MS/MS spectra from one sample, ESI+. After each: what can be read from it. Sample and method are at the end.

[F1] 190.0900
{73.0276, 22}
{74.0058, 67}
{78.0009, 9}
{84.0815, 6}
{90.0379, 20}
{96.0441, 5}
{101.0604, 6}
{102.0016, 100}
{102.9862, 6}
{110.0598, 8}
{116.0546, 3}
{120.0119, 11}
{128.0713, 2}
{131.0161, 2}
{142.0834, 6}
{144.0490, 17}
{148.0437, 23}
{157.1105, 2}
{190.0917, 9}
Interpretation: C8H16NO2S+; most likely C8H15NO2S as [M+H]+. No structure assigned. Confidence 0.78. RT 254 s.
Peak formulas, by exact mass: m/z 190.0917 precursor; m/z 148.0437 C5H10NO2S+ (loss of C3H6); m/z 144.0490 C6H10NOS+ (loss of C2H6O); m/z 120.0119 C3H6NO2S+ (loss of C5H10); m/z 110.0598 C6H8NO+ (loss of C2H8OS); m/z 102.0016 C3H4NOS+ (loss of C5H12O); m/z 101.0604 C5H9O2+ (loss of C3H7NS); m/z 96.0441 C5H6NO+ (loss of C3H10OS); m/z 90.0379 C3H8NS+ (loss of C5H8O2); m/z 84.0815 C5H10N+ (loss of C3H6O2S); m/z 78.0009 CH4NOS+ (loss of C7H12O); m/z 74.0058 C2H4NS+ (loss of C6H12O2)

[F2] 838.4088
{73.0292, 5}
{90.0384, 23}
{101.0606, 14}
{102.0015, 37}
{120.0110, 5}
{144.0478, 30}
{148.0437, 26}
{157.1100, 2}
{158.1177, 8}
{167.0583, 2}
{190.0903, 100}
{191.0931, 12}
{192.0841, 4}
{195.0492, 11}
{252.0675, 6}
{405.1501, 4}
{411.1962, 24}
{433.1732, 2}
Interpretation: [2M+NH4]+ of C20H30N2O5S; a weak lead is benfuracarb, CCOC(=O)CCN(SN(C)C(=O)Oc1cccc2c1OC(C)(C)C2)C(C)C or something close to it. Another ion of the same compound would help confirm this. Confidence 0.53. RT 257 s.
Peak formulas, by exact mass: m/z 190.0903 C8H16NO2S+; m/z 158.1177 C8H16NO2+; m/z 148.0437 C5H10NO2S+; m/z 144.0478 C6H10NOS+; m/z 120.0110 C3H6NO2S+; m/z 102.0015 C3H4NOS+; m/z 101.0606 C5H9O2+; m/z 90.0384 C3H8NS+; m/z 73.0292 C3H5O2+

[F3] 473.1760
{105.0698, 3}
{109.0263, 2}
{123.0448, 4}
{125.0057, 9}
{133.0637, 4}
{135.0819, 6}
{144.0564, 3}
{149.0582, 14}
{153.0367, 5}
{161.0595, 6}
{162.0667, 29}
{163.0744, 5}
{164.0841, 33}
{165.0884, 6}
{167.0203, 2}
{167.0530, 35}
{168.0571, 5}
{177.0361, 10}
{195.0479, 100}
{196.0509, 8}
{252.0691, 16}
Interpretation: Best ion formula, uncertain: C24H29N2O6S+. Confidence 0.56. RT 262 s.
Peak formulas, by exact mass: m/z 252.0691 C12H14NO3S+; m/z 195.0479 C10H11O2S+; m/z 167.0530 C9H11OS+; m/z 164.0841 C10H12O2+•; m/z 161.0595 C10H9O2+; m/z 153.0367 C8H9OS+; m/z 125.0057 C6H5OS+

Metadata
Mass spectrometer: maXis
This injection: method: LC-MS/MS, qTOF maXis II HD; run type: standard; material: pesticide standard mix 2
Study: Pesticide standards on the qTOF Maxis II HD in positive and negative ionisation mode. Collected for the EU project 3D-Plant2Cells
Keywords: Standards, Pesticides
Accession: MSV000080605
